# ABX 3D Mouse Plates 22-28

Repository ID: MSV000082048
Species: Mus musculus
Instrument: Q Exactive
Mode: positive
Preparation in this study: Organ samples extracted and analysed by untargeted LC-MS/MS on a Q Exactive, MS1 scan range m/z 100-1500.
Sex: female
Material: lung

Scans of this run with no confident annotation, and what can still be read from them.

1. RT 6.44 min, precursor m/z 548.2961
peak 53.921 5.3, peak 60.045 10.0 "C2H6NO+", peak 67.054 16.6 "C5H7+", peak 79.054 8.6 "C6H7+", peak 81.070 13.4 "C6H9+", peak 86.097 17.9 "C5H12N+", peak 88.039 81.3 "C3H6NO2+", peak 93.070 8.9 "C7H9+", peak 95.085 13.1 "C7H11+", peak 104.107 11.7 "C5H14NO+", peak 106.050 45.4 "C3H8NO3+", peak 107.085 8.7 "C8H11+", peak 121.101 10.5 "C9H13+", peak 172.952 11.3, peak 173.021 14.0 "C3H10O6P+", peak 184.073 100.0 "C5H15NO4P+", peak 215.888 8.0, peak 349.795 7.0, peak 357.023 7.6, peak 363.288 49.7 "C23H39O3+ (C3H8NO6P lost)", peak 473.198 14.5, peak 474.201 15.7 "C22H35O9P+•"
-> A weak lead: LPS 20:3, C26H46NO9P, [M+H]+. Estimated probability 0.65.

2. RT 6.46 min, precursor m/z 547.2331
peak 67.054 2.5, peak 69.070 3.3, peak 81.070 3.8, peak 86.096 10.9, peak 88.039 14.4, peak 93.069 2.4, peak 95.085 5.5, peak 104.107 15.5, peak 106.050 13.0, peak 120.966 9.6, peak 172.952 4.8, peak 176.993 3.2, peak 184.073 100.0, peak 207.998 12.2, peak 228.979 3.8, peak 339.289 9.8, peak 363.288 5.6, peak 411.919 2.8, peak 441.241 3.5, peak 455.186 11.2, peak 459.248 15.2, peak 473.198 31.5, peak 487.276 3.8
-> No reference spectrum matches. No confident formula. Small ions: 106.050 C3H8NO3+, 104.107 C5H14NO+, 95.085 C7H11+, 88.039 C3H6NO2+, 86.096 C5H12N+. Commonly read as 104.107 (choline), though other structures fit.

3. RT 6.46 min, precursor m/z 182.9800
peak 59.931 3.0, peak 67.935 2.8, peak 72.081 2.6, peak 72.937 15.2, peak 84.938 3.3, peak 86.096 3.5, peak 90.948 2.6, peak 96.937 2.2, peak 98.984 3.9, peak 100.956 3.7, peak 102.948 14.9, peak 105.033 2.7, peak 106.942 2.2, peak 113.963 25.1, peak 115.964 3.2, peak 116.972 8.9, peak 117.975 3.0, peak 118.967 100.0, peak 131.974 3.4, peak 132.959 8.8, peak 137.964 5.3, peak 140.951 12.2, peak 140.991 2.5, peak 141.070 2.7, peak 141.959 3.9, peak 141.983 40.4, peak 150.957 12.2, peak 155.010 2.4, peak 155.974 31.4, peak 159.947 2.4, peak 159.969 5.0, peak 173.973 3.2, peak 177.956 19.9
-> Likely inorganic or metal-containing ion. Estimated probability 0.80.

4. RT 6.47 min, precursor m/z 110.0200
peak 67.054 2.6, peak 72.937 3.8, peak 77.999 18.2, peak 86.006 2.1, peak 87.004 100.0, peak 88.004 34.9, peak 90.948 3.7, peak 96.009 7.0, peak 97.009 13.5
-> Reads as magnesium adduct ion (MgC2H4N3O+). Estimated probability 0.91.

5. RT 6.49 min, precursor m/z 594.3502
peak 86.096 17.0 "C5H12N+", peak 104.107 100.0 "C5H14NO+", peak 146.982 17.3 "C2H5NaO4P+", peak 535.278 17.1 "C27H45NaO7P+ (C3H9N lost)"
-> A weak lead: LPC 22:4, C30H54NO7P, [M+Na]+. Estimated probability 0.62.

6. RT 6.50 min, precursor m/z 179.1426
peak 55.055 7.2 "C4H7+ (C8H12O lost)", peak 56.965 23.6, peak 67.055 41.4 "C5H7+ (C7H12O lost)", peak 72.937 19.7, peak 79.054 38.8 "C6H7+ (C6H12O lost)", peak 81.033 7.8 "C5H5O+ (C7H14 lost)", peak 81.070 56.3 "C6H9+ (C6H10O lost)", peak 83.049 20.2 "C5H7O+ (C7H12 lost)", peak 83.086 10.6 "C6H11+ (C6H8O lost)", peak 83.930 7.7, peak 84.938 11.8, peak 91.054 48.4 "C7H7+ (C5H12O lost)", peak 93.070 19.3 "C7H9+ (C5H10O lost)", peak 95.085 56.5 "C7H11+ (C5H8O lost)", peak 96.937 19.0, peak 97.065 11.3 "C6H9O+ (C6H10 lost)", peak 97.991 10.8, peak 102.948 29.2, peak 105.070 21.2 "C8H9+ (C4H10O lost)", peak 109.064 10.6 "C7H9O+ (C5H10 lost)", peak 109.101 20.2 "C8H13+ (C4H6O lost)", peak 113.964 10.4, peak 116.001 11.0, peak 119.049 31.0, peak 119.086 37.3 "C9H11+ (C3H8O lost)", peak 132.959 7.3, peak 133.101 23.0 "C10H13+ (C2H6O lost)", peak 137.964 8.8, peak 138.959 19.3, peak 140.951 27.1, peak 142.967 8.4, peak 146.974 8.4, peak 155.975 100.0, peak 156.969 64.5, peak 161.132 18.7 "C12H17+ (H2O lost)", peak 179.143 95.2 "C12H19O+ precursor"
-> Composition C12H19O+; not identified further. Estimated probability 1.00.

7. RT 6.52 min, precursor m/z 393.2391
peak 57.070 25.3 "C4H9+", peak 58.054 3.1, peak 71.086 8.9 "C5H11+", peak 81.070 5.9 "C6H9+", peak 83.086 3.8, peak 85.101 4.5 "C6H13+", peak 95.086 8.3 "C7H11+", peak 98.984 29.0 "H4O4P+", peak 109.101 6.6 "C8H13+", peak 147.163 4.2, peak 155.010 100.0 "C3H8O5P+", peak 183.041 24.7 "C5H12O5P+", peak 189.092 3.1, peak 280.757 3.8, peak 280.924 4.1
-> Tentative composition C19H38O6P+. Estimated probability 0.84.
Ranked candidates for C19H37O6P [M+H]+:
  CPA(16:0/0:0), CCCCCCCCCCCCCCCC(=O)OCC1COP(=O)(O)O1, p=14%
  none of these, p=86%

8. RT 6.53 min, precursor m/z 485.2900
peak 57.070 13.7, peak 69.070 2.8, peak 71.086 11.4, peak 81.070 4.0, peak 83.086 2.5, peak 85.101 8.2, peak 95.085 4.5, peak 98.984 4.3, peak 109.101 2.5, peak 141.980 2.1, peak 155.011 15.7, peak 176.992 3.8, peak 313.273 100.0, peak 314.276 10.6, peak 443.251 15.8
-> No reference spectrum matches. No confident formula. Small ions: 85.101 C6H13+, 71.086 C5H11+, 57.070 C4H9+.

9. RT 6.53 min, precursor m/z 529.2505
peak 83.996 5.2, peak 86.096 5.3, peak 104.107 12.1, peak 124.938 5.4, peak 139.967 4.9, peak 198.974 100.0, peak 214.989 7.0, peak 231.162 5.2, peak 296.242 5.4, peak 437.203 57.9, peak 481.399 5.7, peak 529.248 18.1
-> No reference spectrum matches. No confident formula. Small ions: 104.107 C5H14NO+, 86.096 C5H12N+.

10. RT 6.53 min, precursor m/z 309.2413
peak 57.070 12.9 "C4H9+", peak 67.054 38.0 "C5H7+", peak 71.086 16.5 "C5H11+", peak 72.920 13.0, peak 81.070 13.1 "C6H9+", peak 93.070 21.4 "C7H9+", peak 97.101 16.2 "C7H13+", peak 99.080 18.4 "C6H11O+", peak 107.085 12.5 "C8H11+", peak 129.070 10.9 "C10H9+ (C9H24O3 lost)", peak 133.101 13.3 "C10H13+ (C9H20O3 lost)", peak 135.116 14.9 "C10H15+ (C9H18O3 lost)", peak 151.112 15.2 "C10H15O+ (C9H18O2 lost)", peak 159.117 17.5 "C12H15+ (C7H18O3 lost)", peak 179.142 13.0 "C12H19O+ (C7H14O2 lost)", peak 183.116 15.6, peak 193.160 10.9, peak 195.118 14.3, peak 221.132 14.0, peak 265.195 22.6, peak 277.217 41.7 "C18H29O2+ (CH4O lost)", peak 291.210 100.0
-> Tentative composition C19H33O3+. Estimated probability 0.79.

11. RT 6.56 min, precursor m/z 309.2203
peak 64.970 2.5, peak 67.055 6.3 "C5H7+", peak 69.070 7.0 "C5H9+", peak 71.086 4.4 "C5H11+", peak 79.054 4.6 "C6H7+", peak 81.070 14.8 "C6H9+", peak 83.085 4.0 "C6H11+", peak 91.054 4.3 "C7H7+", peak 93.070 7.2 "C7H9+", peak 95.049 13.5 "C6H7O+", peak 95.086 7.6 "C7H11+", peak 97.101 4.9 "C7H13+", peak 105.070 4.6 "C8H9+", peak 107.085 4.5 "C8H11+", peak 121.101 4.9 "C9H13+ (C13H16O lost)", peak 125.096 3.9 "C8H13O+ (C14H16 lost)", peak 133.101 3.1 "C10H13+ (C12H16O lost)", peak 135.116 3.1 "C10H15+ (C12H14O lost)", peak 145.100 3.8 "C11H13+ (C11H16O lost)", peak 147.116 4.3 "C11H15+ (C11H14O lost)", peak 151.111 3.3 "C10H15O+ (C12H14 lost)", peak 159.080 3.5 "C11H11O+ (C11H18 lost)", peak 163.148 3.8 "C12H19+ (C10H10O lost)", peak 165.128 3.1 "C11H17O+ (C11H12 lost)", peak 249.164 3.4 "C19H21+ (C3H8O lost)", peak 264.732 4.0, peak 265.194 5.2 "C20H25+ (C2H4O lost)", peak 277.216 25.8, peak 291.210 30.7 "C22H27+ (H2O lost)", peak 309.220 100.0 "C22H29O+ precursor"
-> Tentative composition C22H29O+. This scan alone may not settle the call. Estimated probability 0.86.

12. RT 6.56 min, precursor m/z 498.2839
peak 57.070 12.8 "C4H9+", peak 71.086 8.9 "C5H11+", peak 81.070 7.5 "C6H9+", peak 88.039 50.1 "C3H6NO2+", peak 94.941 4.8, peak 95.086 9.0 "C7H11+", peak 98.984 10.3 "H4O4P+", peak 104.107 33.4 "C5H14NO+", peak 105.110 6.2, peak 106.050 21.1 "C3H8NO3+", peak 121.100 6.5 "C9H13+", peak 152.111 5.9, peak 155.010 47.0 "C3H8O5P+", peak 184.074 40.0 "C5H15NO4P+", peak 185.076 6.3, peak 271.706 5.6, peak 313.272 100.0 "C19H37O3+ (C3H8NO6P lost)", peak 314.276 6.9, peak 393.240 6.4 "C19H38O6P+ (C3H7NO3 lost)"
-> A weak lead: LPS 16:0, C22H44NO9P, [M+H]+. Estimated probability 0.58.

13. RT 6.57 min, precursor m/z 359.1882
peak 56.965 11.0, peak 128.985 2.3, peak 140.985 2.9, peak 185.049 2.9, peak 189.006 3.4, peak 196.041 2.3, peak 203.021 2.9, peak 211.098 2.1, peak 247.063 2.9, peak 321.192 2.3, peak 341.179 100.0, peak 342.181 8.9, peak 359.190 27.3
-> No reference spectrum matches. Candidate ion formulas, none certain: C18H31O5S+, score 0.40. Precursor loses H2O to 341.179.

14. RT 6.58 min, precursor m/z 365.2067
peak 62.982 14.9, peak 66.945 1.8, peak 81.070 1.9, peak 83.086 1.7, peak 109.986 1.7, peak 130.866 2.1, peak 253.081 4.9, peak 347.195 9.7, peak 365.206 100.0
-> Tentative composition C22H30NaO3+. This scan alone may not settle the call.

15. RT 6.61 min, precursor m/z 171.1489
peak 55.055 4.3 "C4H7+ (C5H12N2O lost)", peak 72.045 63.9 "C3H6NO+ (C6H13N lost)", peak 72.937 3.2, peak 83.086 13.2 "C6H11+ (C3H8N2O lost)", peak 88.953 7.8, peak 89.071 91.2 "C3H9N2O+ (C6H10 lost)", peak 89.940 9.4, peak 107.950 8.7, peak 116.972 8.2, peak 121.956 2.2, peak 125.961 4.0, peak 129.951 3.2, peak 130.966 20.9, peak 139.987 2.5, peak 147.969 2.4, peak 148.977 40.5, peak 156.093 2.7, peak 171.149 100.0 "C9H19N2O+ precursor"
-> Tentatively 3-Cyclohexyl-1,1-dimethylurea, CN(C)C(=O)NC1CCCCC1 (C9H18N2O, [M+H]+). Estimated probability 0.59.
Ranked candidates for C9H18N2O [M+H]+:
  3-Cyclohexyl-1,1-dimethylurea, CN(C)C(=O)NC1CCCCC1, p=59%
  none of these, p=41%
